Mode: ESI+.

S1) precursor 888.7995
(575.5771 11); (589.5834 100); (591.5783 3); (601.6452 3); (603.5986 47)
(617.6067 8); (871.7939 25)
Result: Ion formula C56H106NO6+; adduct and structure open. This scan alone may not settle the call. Retention time: 4251 s.

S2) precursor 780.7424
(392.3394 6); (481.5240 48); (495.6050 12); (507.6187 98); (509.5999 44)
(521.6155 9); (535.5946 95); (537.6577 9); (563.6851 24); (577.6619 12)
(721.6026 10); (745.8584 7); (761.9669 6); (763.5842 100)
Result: Ion formula probably C49H98NO5+. Retention time: 4259 s.

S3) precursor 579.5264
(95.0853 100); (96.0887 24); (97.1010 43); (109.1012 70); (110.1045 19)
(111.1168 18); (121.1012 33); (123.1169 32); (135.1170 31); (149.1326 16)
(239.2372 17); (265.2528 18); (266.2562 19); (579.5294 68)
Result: Small ions: 149.1326 C11H17+, 135.1170 C10H15+, 123.1169 C9H15+, 121.1012 C9H13+, 111.1168 C8H15+, 109.1012 C8H13+, 97.1010 C7H13+, 95.0853 C7H11+. Retention time: 4275 s.

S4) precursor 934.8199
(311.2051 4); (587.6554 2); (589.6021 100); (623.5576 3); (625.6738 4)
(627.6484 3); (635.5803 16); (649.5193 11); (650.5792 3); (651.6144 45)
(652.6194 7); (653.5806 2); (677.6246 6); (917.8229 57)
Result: Ion formula probably C61H108NO5+. This scan alone may not settle the call. Retention time: 4286 s.

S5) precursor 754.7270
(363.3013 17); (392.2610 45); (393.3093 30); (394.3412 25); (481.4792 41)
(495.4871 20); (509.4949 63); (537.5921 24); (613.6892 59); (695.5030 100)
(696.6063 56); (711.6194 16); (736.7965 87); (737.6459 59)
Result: Ion formula probably C47H96NO5+. Retention time: 4259 s.

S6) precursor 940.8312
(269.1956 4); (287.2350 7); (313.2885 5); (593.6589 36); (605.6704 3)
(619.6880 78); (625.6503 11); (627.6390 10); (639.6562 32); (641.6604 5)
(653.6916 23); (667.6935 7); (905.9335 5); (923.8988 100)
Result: Ion formula probably C60H110NO6+. Retention time: 4296 s.

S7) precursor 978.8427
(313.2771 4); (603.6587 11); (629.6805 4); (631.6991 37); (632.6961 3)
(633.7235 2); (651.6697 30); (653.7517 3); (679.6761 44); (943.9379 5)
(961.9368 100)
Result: Ion formula probably C63H112NO6+. This scan alone may not settle the call. Some main peaks are unassigned, so the spectrum may be mixed. Retention time: 4268 s.

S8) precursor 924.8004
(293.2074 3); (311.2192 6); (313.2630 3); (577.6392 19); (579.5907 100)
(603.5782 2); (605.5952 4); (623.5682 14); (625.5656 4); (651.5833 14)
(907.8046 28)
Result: Ion formula probably C59H106NO6+. This scan alone may not settle the call. Retention time: 4250 s.

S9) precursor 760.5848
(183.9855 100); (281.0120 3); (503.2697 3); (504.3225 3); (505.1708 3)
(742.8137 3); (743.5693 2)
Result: Ion formula C42H83NO8P+; adduct and structure open. This scan alone may not settle the call. Retention time: 4255 s.

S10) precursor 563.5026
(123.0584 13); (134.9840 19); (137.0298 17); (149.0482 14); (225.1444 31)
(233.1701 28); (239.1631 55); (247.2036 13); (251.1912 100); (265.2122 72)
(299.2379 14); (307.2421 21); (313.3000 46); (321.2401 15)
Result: Ion formula C36H67O4+; adduct and structure open. This scan alone may not settle the call. Retention time: 4252 s.

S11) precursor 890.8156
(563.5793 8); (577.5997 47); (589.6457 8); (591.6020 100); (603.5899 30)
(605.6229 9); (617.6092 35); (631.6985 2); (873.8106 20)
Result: Ion formula probably C56H108NO6+. This scan alone may not settle the call. Retention time: 4290 s.

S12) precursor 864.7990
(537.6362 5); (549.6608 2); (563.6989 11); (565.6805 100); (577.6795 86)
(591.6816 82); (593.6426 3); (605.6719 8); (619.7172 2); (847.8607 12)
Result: Ion formula probably C54H106NO6+. This scan alone may not settle the call. Retention time: 4283 s.

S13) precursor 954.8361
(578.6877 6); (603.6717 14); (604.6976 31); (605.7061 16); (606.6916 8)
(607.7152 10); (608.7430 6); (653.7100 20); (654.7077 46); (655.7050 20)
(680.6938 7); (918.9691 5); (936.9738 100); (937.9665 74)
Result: Ion formula probably C61H110NO6+. What was isolated is the M+2 isotope of that ion. Retention time: 4261 s.

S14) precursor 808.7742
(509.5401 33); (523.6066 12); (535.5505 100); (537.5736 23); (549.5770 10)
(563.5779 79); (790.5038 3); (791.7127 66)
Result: Ion formula probably C51H102NO5+. This scan alone may not settle the call. Retention time: 4300 s.

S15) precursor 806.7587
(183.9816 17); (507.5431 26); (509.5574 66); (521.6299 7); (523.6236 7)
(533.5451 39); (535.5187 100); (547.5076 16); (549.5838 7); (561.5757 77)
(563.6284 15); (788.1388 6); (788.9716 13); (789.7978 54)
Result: Ion formula probably C51H100NO5+. This scan alone may not settle the call. Retention time: 4266 s.

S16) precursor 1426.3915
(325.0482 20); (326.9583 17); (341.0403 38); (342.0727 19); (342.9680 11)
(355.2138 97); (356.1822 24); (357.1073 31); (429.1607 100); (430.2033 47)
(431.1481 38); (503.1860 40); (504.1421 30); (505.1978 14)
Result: Reads as siloxane background ion. This scan alone may not settle the call. Estimated probability 0.93. Retention time: 4251 s.

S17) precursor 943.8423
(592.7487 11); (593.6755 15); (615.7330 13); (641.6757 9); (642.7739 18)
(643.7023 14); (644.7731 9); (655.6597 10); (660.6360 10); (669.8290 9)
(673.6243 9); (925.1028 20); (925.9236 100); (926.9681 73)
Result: Ion formula C59H111N2O6+; adduct and structure open. Another ion of the same compound would help confirm this. Some main peaks are unassigned, so the spectrum may be mixed. Retention time: 4278 s.

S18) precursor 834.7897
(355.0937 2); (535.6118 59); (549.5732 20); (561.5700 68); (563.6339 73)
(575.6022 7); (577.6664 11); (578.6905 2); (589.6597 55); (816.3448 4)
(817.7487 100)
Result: Ion formula probably C53H104NO5+. Retention time: 4300 s.

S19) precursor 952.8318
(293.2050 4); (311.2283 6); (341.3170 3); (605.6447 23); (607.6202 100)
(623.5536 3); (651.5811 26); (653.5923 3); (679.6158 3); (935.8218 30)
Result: Ion formula C61H110NO6+; adduct and structure open. This scan alone may not settle the call. Estimated probability 0.98. Retention time: 4294 s.
Fragment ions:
  607.6202 C44H79+

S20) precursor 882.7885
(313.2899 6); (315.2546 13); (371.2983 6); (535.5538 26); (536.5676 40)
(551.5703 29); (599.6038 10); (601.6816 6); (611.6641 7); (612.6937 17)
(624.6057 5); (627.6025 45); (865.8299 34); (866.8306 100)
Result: Ion formula probably C57H104NO5+. This scan alone may not settle the call. Some main peaks are unassigned, so the spectrum may be mixed. Retention time: 4257 s.

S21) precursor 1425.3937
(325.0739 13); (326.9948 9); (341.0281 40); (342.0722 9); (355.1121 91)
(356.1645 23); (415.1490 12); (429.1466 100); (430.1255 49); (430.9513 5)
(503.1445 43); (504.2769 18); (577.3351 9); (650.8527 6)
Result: Reads as siloxane background ion. This scan alone may not settle the call. Estimated probability 0.93. Retention time: 4256 s.

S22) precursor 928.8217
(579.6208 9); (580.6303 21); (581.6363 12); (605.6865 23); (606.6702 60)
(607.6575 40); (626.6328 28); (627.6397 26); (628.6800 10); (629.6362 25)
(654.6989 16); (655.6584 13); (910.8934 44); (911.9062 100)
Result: Ion formula C59H108NO6+; adduct and structure open. What was isolated is the M+2 isotope of that ion. Retention time: 4274 s.

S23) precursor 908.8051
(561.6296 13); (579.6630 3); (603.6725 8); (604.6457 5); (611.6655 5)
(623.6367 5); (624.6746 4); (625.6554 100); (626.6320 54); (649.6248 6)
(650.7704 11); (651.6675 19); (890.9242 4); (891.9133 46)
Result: Ion formula probably C59H106NO5+. Another ion of the same compound would help confirm this. Retention time: 4267 s.

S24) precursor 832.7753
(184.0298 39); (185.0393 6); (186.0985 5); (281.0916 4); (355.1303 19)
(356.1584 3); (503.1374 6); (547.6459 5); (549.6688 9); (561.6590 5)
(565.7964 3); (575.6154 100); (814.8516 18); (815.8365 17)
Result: Ion formula probably C53H102NO5+. Retention time: 4297 s.

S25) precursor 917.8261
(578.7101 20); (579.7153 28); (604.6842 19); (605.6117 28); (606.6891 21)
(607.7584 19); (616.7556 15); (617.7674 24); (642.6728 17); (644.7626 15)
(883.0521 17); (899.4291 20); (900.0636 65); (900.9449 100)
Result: Ion formula probably C57H109N2O6+. This scan alone may not settle the call. Retention time: 4270 s.

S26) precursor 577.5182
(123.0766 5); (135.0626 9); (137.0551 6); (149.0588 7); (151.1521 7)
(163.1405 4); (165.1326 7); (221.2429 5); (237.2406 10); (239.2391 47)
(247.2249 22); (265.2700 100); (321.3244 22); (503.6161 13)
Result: Ion formula C37H69O4+; adduct and structure open. This scan alone may not settle the call. Retention time: 4281 s.

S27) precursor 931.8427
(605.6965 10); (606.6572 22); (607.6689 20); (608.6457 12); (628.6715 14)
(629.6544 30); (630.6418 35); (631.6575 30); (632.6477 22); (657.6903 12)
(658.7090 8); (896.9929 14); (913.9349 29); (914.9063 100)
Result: Ion formula probably C58H111N2O6+. Another ion of the same compound would help confirm this. Retention time: 4294 s.

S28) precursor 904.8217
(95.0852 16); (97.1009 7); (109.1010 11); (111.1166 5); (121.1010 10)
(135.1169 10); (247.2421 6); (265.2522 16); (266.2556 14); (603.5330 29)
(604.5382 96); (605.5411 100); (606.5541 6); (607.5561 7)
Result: Ion formula probably C57H108NO6+. What was isolated is the M+2 isotope of that ion. Retention time: 4280 s.

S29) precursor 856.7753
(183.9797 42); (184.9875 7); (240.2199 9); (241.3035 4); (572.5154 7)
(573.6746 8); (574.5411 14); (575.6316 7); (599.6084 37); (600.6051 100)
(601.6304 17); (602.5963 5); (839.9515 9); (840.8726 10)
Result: Ion formula probably C55H102NO5+. This scan alone may not settle the call. Retention time: 4287 s.

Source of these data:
Species: Homo sapiens
MS platform: LTQ Orbitrap Velos
Treatment: MERS-CoV expressing RFP infection
Method: lipidomics, positive mode
Time: 3 hours
Material: Calu-3 2B4 cells
Data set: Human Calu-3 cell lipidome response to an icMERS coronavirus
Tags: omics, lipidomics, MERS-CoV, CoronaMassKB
